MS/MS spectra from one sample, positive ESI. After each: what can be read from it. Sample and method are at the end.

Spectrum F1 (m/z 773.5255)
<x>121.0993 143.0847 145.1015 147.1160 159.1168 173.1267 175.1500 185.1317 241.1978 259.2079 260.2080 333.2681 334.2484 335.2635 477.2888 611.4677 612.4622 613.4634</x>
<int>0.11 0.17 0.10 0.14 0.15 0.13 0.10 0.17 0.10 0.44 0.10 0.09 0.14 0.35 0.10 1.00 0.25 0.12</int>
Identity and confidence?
Fragments with one fitting formula: 159.1168 C12H15+, 145.1015 C11H13+. Formula: undetermined. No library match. tR 9.5 min.

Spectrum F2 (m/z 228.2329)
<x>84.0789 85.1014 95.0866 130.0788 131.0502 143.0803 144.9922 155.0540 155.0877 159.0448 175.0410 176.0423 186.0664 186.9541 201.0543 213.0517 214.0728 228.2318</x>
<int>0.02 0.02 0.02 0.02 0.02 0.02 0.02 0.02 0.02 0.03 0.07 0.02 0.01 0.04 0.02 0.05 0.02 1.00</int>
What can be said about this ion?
Tentative composition C14H30NO+. This scan alone may not settle the call. tR 9.5 min.

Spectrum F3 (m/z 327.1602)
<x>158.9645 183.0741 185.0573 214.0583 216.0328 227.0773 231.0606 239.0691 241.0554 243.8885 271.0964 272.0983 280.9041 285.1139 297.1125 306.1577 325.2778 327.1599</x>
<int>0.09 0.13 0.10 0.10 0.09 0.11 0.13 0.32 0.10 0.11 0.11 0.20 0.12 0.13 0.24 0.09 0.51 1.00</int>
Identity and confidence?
Composition C20H23O4+; not identified further. This scan alone may not settle the call. tR 9.7 min.

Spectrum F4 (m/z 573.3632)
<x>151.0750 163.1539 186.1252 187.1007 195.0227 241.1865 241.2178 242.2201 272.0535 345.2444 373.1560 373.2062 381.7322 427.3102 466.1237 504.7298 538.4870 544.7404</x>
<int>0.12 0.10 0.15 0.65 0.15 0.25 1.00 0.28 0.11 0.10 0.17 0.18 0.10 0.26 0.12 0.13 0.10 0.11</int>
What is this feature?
Tentative composition C30H53O10+. Much of the strong signal is not assigned to this ion. tR 9.7 min.

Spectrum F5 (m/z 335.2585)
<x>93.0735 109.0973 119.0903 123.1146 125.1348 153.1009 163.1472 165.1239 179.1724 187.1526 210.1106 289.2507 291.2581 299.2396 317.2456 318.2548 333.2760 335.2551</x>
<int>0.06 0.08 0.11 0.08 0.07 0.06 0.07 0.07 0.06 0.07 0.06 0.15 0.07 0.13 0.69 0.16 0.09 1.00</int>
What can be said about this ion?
Formula: undetermined. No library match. tR 9.7 min.

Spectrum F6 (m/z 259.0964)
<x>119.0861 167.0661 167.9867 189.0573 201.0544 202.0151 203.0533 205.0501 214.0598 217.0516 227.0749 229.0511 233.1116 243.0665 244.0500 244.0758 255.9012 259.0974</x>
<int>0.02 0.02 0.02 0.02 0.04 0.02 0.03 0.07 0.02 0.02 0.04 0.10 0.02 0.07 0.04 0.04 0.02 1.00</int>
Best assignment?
Composition C15H15O4+; not identified further. tR 9.8 min.

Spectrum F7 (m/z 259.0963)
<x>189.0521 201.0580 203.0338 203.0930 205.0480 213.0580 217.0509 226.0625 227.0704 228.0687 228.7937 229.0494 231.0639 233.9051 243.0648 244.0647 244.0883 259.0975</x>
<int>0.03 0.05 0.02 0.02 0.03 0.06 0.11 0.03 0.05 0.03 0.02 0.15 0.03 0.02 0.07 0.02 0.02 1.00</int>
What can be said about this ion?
Composition C15H15O4+; not identified further. tR 9.8 min.

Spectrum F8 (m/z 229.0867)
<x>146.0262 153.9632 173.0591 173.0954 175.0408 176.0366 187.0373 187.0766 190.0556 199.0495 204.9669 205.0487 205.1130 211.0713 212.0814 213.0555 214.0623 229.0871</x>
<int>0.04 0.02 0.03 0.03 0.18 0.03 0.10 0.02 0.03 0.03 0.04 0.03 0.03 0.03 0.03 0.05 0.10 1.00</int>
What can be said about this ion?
Tentative composition C14H13O3+. tR 9.9 min.

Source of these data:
Organism or sample type: Citrus sinensis
Acquired on: maXis 4G
Preparation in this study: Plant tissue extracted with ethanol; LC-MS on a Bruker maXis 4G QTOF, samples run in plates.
Material: Leaf
Strain: Valencia
Genotype: rootstock: Swingle
Hlb disease rating: 4
Health: Sick
Study: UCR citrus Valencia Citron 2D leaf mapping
